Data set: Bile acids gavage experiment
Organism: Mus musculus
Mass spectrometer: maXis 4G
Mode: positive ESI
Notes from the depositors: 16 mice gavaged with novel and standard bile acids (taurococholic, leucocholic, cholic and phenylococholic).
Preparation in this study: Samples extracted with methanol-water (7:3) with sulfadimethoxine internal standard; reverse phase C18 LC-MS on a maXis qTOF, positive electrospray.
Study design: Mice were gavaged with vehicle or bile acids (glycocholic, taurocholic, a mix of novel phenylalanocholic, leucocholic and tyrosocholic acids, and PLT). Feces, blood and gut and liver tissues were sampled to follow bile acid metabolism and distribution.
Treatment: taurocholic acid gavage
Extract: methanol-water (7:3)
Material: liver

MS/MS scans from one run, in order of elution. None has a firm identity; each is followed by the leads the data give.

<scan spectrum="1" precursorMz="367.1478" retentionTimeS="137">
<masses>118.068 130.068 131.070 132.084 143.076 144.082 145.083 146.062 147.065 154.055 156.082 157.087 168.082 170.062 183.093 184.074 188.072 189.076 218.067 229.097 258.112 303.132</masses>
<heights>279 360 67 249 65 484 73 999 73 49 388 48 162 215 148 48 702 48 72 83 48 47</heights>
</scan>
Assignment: The ion is C17H23N2O7+. This scan alone may not settle the call. Much of the strong signal is not assigned to this ion.

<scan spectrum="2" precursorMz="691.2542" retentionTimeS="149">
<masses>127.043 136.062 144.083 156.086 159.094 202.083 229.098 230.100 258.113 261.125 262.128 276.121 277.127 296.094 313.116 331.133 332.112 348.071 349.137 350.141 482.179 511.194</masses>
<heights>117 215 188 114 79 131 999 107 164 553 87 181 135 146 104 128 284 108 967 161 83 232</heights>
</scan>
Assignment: Neutral losses: C6H12O6 to 511.194. Fragment formulas: 332.112 C17H18NO6+, 296.094 C17H14NO4+, 261.125 C14H17N2O3+, 258.113 C15H16NO3+, 229.098 C13H13N2O2+, 136.062 C4H10NO4+. C29H43N2O17+; most likely C29H42N2O17 as [M+H]+. No structure assigned.

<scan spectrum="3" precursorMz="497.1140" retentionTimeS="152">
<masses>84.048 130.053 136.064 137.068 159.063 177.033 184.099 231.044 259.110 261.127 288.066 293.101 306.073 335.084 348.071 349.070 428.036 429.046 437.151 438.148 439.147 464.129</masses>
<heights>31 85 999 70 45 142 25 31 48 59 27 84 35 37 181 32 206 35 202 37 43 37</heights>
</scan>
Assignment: Tentative composition C18H22N6O9P+. This scan alone may not settle the call.
Chance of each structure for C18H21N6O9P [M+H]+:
- 2-Amino-3-hydroxy-4-methylbenzoyl-AMP, Cc1ccc(C(=O)OP(=O)(O)OCC2OC(n3cnc4c(N)ncnc43)C(O)C2O)c(N)c1O 0.28
- Cc1ncc(COP(=O)(O)OC2C(CO)OC(n3cnc4c(N)ncnc43)C2O)c(C=O)c1O 0.05
- something else 0.67

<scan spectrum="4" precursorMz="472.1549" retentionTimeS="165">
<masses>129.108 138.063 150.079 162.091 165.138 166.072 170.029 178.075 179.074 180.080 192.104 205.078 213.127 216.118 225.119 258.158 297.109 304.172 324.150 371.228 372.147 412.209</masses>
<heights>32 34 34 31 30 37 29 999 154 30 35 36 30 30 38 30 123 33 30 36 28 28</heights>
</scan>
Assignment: [M+H]+ of C20H21N7O7; best candidate, uncertain: 10-Formyldihydrofolate, Nc1nc2c(c(=O)[nH]1)N=C(CN(C=O)c1ccc(C(=O)NC(CCC(=O)O)C(=O)O)cc1)CN2. Likely class: Carboxylic acids and derivatives.
Chance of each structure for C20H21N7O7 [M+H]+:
- 10-Formyldihydrofolate, Nc1nc2c(c(=O)[nH]1)N=C(CN(C=O)c1ccc(C(=O)NC(CCC(=O)O)C(=O)O)cc1)CN2 0.52
- Nc1nc2c(c(=O)[nH]1)N=C(CNc1ccc(C(=O)NC(CCC(=O)OC=O)C(=O)O)cc1)CN2 0.05
- something else 0.43

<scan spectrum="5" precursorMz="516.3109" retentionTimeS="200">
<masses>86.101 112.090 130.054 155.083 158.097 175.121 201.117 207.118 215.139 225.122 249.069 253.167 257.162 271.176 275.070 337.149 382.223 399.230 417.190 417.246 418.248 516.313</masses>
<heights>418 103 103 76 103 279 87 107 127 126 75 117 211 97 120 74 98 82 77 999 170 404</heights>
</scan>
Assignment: C22H42N7O7+; most likely C22H41N7O7 as [M+H]+. No structure assigned. This scan alone may not settle the call.

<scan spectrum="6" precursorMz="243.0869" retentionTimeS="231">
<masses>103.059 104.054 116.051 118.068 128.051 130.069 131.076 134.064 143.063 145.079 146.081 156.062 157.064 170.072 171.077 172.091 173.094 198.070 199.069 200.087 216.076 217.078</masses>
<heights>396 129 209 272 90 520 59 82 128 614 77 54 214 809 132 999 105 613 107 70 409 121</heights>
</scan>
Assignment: The ion is C12H11N4O2+. This scan alone may not settle the call. Much of the strong signal is not assigned to this ion.

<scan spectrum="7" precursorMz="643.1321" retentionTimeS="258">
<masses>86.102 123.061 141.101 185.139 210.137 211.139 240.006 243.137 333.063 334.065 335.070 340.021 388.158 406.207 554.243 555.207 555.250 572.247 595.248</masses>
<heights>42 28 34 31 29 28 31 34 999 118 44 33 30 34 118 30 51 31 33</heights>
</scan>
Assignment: Tentative composition C24H28N8NaO8S2+.

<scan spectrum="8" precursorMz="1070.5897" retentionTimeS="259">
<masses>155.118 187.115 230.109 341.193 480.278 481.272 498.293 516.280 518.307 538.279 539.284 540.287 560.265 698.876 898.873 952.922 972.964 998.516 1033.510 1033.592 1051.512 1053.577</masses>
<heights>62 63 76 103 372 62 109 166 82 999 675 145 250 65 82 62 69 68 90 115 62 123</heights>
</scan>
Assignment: Neutral losses: NH3 to 1053.577. The ion is C52H93N3NaO14S2+. Another ion of the same compound would help confirm this. Much of the strong signal is not assigned to this ion.

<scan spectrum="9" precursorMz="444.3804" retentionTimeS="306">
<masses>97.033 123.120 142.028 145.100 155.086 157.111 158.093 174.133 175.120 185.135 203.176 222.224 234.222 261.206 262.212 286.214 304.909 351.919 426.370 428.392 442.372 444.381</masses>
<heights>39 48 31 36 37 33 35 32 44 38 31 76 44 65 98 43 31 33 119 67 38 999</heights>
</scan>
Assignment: Tentative composition C29H50NO2+.

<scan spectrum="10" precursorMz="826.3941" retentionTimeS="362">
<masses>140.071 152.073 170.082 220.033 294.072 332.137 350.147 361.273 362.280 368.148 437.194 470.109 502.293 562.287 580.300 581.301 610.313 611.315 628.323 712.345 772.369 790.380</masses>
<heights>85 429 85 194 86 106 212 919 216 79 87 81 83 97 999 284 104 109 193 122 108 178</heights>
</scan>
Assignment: Neutral losses: 2 H2O to 790.380, 3 H2O to 772.369. Fragments with one fitting formula: 140.071 C7H10NO2+. Formula: undetermined. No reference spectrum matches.

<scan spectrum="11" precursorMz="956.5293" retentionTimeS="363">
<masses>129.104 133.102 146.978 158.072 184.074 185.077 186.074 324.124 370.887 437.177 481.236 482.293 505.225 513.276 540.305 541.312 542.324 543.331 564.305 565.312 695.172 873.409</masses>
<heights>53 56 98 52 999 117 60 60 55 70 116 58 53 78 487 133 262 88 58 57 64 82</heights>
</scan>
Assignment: Tentative composition C44H89KNO14P2+. Another ion of the same compound would help confirm this.

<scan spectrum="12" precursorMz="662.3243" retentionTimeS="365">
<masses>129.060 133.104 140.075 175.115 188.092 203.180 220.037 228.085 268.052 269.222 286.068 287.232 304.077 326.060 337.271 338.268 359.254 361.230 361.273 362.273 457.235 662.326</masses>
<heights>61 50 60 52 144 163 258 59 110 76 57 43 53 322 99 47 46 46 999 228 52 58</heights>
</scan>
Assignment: Tentative composition C29H54NNaO12P+. Another ion of the same compound would help confirm this.

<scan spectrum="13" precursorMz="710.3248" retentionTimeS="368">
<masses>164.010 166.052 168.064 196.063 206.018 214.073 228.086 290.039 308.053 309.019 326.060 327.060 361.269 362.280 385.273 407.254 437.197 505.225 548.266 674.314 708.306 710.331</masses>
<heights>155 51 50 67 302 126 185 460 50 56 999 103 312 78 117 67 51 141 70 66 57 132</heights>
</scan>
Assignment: Tentative composition C33H54NNaO12P+. Another ion of the same compound would help confirm this.

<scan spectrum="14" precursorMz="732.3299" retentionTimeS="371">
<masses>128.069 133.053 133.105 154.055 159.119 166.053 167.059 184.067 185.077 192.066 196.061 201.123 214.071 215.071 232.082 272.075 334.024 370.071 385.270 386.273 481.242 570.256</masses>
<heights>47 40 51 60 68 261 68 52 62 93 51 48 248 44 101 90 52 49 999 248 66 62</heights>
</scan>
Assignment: Tentative composition C32H56NNaO14P+. Another ion of the same compound would help confirm this.

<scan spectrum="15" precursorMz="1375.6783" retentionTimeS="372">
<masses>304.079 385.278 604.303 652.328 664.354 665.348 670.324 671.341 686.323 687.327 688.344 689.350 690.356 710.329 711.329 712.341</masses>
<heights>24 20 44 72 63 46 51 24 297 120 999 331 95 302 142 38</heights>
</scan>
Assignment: Tentative composition C66H109N2O24P2+. Another ion of the same compound would help confirm this. Much of the strong signal is not assigned to this ion.

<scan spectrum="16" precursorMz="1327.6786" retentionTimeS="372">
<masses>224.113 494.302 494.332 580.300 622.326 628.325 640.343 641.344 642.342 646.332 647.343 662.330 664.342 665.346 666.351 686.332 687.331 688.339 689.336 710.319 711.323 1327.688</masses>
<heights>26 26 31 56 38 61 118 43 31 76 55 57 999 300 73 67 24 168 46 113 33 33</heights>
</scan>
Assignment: Tentative composition C62H109N2O24P2+. Another ion of the same compound would help confirm this. Much of the strong signal is not assigned to this ion.

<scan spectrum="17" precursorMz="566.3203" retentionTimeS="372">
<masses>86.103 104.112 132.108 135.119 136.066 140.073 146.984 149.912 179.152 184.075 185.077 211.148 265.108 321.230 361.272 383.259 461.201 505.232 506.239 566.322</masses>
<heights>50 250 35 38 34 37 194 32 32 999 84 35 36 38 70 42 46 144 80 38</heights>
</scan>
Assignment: Tentative composition C28H50NNaO7P+. Another ion of the same compound would help confirm this.

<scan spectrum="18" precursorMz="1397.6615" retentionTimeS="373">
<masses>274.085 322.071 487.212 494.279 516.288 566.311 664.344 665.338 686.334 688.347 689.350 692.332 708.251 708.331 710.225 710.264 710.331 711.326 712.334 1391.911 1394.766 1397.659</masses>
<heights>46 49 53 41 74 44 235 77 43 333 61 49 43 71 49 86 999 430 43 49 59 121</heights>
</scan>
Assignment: Tentative composition C66H108N2NaO24P2+. Another ion of the same compound would help confirm this. Much of the strong signal is not assigned to this ion.

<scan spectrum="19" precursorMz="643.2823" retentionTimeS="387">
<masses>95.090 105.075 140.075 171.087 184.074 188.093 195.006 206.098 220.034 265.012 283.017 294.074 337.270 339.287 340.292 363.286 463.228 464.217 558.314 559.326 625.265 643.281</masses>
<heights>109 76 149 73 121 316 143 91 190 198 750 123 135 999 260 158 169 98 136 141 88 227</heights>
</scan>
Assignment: Fragments: 363.286 C21H40NaO3+, 337.270 C19H38NaO3+. A weak lead: LPI 20:4, C29H49O12P, [M+Na]+.

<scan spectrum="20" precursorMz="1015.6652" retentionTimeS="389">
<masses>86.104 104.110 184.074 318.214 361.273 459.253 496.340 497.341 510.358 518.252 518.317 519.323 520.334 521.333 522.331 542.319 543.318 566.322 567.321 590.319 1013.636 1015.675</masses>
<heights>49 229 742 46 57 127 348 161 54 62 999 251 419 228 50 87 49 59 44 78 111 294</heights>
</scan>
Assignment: A weak lead: LPC 17:1, C25H50NO7P, [2M+H]+. Another ion of the same compound would help confirm this.

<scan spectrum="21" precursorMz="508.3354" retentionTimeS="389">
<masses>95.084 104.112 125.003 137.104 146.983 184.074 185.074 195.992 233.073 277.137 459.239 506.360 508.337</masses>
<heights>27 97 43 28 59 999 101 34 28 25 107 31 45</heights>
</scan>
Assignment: Probably LPC 17:1, C25H50NO7P, as [M+H]+.

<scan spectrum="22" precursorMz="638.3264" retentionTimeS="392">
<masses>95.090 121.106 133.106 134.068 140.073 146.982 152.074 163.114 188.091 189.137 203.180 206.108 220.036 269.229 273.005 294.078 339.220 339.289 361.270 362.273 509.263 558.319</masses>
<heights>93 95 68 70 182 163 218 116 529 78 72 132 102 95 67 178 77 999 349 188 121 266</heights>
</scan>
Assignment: Tentative composition C29H53NO12P+.
